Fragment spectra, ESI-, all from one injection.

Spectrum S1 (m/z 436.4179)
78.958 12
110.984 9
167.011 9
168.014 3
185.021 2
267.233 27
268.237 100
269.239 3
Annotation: Tentative formulas, best first: C28H54NO2- (score 0.53, explains 48%). The first would be C28H55NO2 as [M-H]-. The spectrum may be mixed. Retention time: 10.4 min. CE 40.

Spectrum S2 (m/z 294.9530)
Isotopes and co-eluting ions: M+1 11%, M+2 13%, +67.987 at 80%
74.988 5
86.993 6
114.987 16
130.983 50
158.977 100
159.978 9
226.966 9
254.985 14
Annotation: Likely inorganic or metal-containing ion. Estimated probability 0.80. Retention time: 10.4 min. CE 40.

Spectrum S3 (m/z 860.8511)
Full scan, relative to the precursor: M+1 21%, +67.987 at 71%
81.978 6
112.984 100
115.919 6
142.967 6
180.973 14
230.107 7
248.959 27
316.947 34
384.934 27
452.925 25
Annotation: Probably not a sample metabolite as such: salt cluster ion, C13H9O22F6Na10-. Estimated probability 0.63. Retention time: 10.4 min. CE 40.

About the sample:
Organism or sample type: Edwardsiella tarda
Acquired on: Agilent 6470A
Preparation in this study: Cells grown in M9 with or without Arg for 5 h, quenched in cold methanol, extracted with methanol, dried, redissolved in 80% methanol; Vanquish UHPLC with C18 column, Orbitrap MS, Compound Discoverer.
Treatment: exogenous L-arginine
Time: 5 h
Medium: M9 minimal medium
Material: Bacterial cells
Strain: ATCC 15947
Data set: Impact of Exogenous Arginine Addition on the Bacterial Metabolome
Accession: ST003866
